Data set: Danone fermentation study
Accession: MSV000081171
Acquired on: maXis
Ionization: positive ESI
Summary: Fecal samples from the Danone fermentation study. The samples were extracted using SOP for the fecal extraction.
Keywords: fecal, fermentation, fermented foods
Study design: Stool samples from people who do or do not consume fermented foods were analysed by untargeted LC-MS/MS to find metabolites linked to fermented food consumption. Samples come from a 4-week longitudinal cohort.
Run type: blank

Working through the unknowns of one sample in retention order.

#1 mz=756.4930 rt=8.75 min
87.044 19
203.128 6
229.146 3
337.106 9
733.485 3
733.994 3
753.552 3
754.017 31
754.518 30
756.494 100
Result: Best ion formula, uncertain: C40H70NO12+. A better scan would help confirm this.

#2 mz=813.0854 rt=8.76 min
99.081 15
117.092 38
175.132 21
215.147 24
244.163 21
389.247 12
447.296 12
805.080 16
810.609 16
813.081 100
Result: Fragments with one fitting formula: 117.092 C6H13O2+, 99.081 C6H11O+. No confident formula. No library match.

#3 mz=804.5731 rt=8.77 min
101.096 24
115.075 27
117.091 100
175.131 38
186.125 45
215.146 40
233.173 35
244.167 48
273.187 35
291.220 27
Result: Fragments with one fitting formula: 117.091 C6H13O2+. No confident formula. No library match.

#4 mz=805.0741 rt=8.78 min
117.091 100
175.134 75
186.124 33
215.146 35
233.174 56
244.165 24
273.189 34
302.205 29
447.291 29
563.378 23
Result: No confident formula. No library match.

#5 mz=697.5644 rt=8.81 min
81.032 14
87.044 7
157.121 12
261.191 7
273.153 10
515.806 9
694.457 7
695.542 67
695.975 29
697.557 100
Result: Fragments with one fitting formula: 87.044 C4H7O2+. No confident formula. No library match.

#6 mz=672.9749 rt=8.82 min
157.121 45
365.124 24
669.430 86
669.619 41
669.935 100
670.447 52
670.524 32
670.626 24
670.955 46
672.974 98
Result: No confident formula. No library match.

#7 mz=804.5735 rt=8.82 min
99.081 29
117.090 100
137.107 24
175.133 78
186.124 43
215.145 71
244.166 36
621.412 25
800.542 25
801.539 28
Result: Fragments with one fitting formula: 137.107 C8H13N2+. No confident formula. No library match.

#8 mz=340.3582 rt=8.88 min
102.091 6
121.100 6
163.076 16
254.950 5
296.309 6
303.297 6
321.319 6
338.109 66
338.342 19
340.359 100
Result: Main product ions: 121.100 C9H13+, 102.091 C5H12NO+. Best ion formula, uncertain: C22H46NO+.

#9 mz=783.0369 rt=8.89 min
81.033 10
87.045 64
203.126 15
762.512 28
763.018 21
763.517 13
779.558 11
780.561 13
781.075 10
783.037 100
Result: Fragments with one fitting formula: 87.045 C4H7O2+. No confident formula. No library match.

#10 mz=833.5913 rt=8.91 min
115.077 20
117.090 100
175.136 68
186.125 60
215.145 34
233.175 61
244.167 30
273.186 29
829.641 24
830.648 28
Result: No confident formula. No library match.

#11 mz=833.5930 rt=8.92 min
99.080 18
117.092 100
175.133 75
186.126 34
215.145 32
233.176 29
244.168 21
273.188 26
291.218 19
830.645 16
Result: Fragments with one fitting formula: 117.092 C6H13O2+. No confident formula. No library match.

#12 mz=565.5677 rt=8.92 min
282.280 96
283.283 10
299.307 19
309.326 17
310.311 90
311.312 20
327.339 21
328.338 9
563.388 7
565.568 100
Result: [M+H]+ of C36H72N2O2; probably N-[2-(hexadecanoylamino)ethyl]octadecanamide, CCCCCCCCCCCCCCCCCC(=O)NCCNC(=O)CCCCCCCCCCCCCCC or a near isomer. Class: Fatty Acyls. A better scan would help confirm this. Estimated probability 0.71.
Structure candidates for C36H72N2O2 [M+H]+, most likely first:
N-[2-(hexadecanoylamino)ethyl]octadecanamide, CCCCCCCCCCCCCCCCCC(=O)NCCNC(=O)CCCCCCCCCCCCCCC (0.71)
none of these (0.29)

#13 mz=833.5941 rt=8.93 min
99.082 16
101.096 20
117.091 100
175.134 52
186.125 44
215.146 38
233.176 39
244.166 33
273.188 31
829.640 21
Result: Fragments with one fitting formula: 117.091 C6H13O2+. No confident formula. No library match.

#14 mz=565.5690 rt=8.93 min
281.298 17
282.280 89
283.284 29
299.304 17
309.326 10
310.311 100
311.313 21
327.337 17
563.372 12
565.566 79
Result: [M+H]+ of C36H72N2O2; probably N-[2-(hexadecanoylamino)ethyl]octadecanamide, CCCCCCCCCCCCCCCCCC(=O)NCCNC(=O)CCCCCCCCCCCCCCC or a near isomer. A better scan would help confirm this. Estimated probability 0.70.
Structure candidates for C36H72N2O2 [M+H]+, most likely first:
N-[2-(hexadecanoylamino)ethyl]octadecanamide, CCCCCCCCCCCCCCCCCC(=O)NCCNC(=O)CCCCCCCCCCCCCCC (0.70)
none of these (0.30)

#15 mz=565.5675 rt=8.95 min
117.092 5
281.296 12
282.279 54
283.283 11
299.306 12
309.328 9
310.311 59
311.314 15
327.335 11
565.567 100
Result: [M+H]+ of C36H72N2O2; probably N-[2-(hexadecanoylamino)ethyl]octadecanamide, CCCCCCCCCCCCCCCCCC(=O)NCCNC(=O)CCCCCCCCCCCCCCC or a near isomer. Class: Fatty Acyls. A better scan would help confirm this. Estimated probability 0.74.
Structure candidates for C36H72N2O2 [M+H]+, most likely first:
N-[2-(hexadecanoylamino)ethyl]octadecanamide, CCCCCCCCCCCCCCCCCC(=O)NCCNC(=O)CCCCCCCCCCCCCCC (0.74)
none of these (0.26)

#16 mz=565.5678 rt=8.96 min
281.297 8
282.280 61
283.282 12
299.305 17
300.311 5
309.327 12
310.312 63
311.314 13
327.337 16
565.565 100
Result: Tentatively N-[2-(hexadecanoylamino)ethyl]octadecanamide, CCCCCCCCCCCCCCCCCC(=O)NCCNC(=O)CCCCCCCCCCCCCCC or a related isomer (C36H72N2O2, [M+H]+). A better scan would help confirm this. Estimated probability 0.70.
Structure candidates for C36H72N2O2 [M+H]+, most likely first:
N-[2-(hexadecanoylamino)ethyl]octadecanamide, CCCCCCCCCCCCCCCCCC(=O)NCCNC(=O)CCCCCCCCCCCCCCC (0.70)
none of these (0.30)

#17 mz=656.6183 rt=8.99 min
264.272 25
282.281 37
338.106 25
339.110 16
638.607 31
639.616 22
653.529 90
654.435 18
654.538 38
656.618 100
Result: Mass differences fit H2O to 638.607. Main product ions: 638.607 C40H80NO4+, 282.281 C18H36NO+. Best ion formula, uncertain: C40H82NO5+.

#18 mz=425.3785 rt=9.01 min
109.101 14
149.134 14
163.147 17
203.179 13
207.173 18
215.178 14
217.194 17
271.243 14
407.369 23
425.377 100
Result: Mass differences fit H2O to 407.369. Fragment formulas: 407.369 C30H47+, 207.173 C14H23O+, 163.147 C12H19+. The ion is C30H49O+.

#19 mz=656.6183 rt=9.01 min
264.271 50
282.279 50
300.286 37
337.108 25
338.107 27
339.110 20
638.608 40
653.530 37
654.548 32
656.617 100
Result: Mass differences fit H2O to 638.608. Assigned ions: 638.608 C40H80NO4+, 282.279 C18H36NO+. Ion C40H82NO5+, likely [M+H]+ of C40H81NO5; structure open.

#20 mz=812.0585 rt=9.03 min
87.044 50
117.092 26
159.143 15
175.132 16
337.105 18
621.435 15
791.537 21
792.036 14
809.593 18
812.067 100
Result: Fragments with one fitting formula: 117.092 C6H13O2+, 87.044 C4H7O2+. No confident formula. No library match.

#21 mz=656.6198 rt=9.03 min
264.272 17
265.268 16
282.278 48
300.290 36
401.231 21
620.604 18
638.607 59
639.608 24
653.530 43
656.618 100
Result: Mass differences fit H2O to 638.607. Ion C40H82NO5+, likely [M+H]+ of C40H81NO5; structure open.

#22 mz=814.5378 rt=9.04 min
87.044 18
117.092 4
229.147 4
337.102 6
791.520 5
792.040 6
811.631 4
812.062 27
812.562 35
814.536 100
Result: Fragments with one fitting formula: 117.092 C6H13O2+, 87.044 C4H7O2+. No confident formula. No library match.

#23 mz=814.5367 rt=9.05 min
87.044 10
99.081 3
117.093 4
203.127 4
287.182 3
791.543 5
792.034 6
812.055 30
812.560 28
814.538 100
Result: Fragments with one fitting formula: 99.081 C6H11O+, 87.044 C4H7O2+. No confident formula. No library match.

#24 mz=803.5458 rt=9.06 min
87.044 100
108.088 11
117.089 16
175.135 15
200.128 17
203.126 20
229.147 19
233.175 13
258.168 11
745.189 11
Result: Best ion formula, uncertain: C48H76NaO8+. A better scan would help confirm this. Estimated probability 0.74.

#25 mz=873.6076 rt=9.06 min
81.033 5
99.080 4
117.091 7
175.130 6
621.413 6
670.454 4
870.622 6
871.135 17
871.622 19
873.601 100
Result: Fragments with one fitting formula: 117.091 C6H13O2+. No confident formula. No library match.

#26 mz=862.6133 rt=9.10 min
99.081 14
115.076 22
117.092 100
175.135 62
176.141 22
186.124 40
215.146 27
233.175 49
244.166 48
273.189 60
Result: Fragments with one fitting formula: 117.092 C6H13O2+, 115.076 C6H11O2+, 99.081 C6H11O+. No confident formula. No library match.

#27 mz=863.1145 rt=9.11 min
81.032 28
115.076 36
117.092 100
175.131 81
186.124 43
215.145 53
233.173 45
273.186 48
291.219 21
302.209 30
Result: Fragments with one fitting formula: 117.092 C6H13O2+, 115.076 C6H11O2+. No confident formula. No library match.

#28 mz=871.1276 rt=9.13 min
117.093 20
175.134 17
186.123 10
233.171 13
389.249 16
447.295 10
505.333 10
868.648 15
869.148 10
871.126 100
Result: No confident formula. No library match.

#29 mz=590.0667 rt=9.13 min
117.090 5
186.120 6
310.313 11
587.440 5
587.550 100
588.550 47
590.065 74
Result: Likely inorganic or metal-containing ion. A better scan would help confirm this. Estimated probability 0.78.

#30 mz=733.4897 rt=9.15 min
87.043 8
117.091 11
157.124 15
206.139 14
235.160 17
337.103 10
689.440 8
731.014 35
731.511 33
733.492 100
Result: Fragments with one fitting formula: 117.091 C6H13O2+, 87.043 C4H7O2+. No confident formula. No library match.

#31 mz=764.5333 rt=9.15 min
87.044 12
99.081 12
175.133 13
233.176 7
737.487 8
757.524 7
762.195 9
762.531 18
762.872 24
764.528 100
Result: Fragments with one fitting formula: 99.081 C6H11O+, 87.044 C4H7O2+. No confident formula. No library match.

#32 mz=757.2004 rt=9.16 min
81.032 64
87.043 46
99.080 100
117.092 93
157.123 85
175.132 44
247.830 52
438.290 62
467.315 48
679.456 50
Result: Fragments with one fitting formula: 157.123 C9H17O2+, 117.092 C6H13O2+, 87.043 C4H7O2+. No confident formula. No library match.

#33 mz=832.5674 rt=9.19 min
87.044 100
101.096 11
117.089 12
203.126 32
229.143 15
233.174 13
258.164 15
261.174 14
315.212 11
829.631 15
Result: Fragments with one fitting formula: 101.096 C6H13O+, 87.044 C4H7O2+. No confident formula. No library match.

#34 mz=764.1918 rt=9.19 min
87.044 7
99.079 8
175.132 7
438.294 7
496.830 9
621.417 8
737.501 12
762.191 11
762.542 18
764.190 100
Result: Fragments with one fitting formula: 87.044 C4H7O2+. No confident formula. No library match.
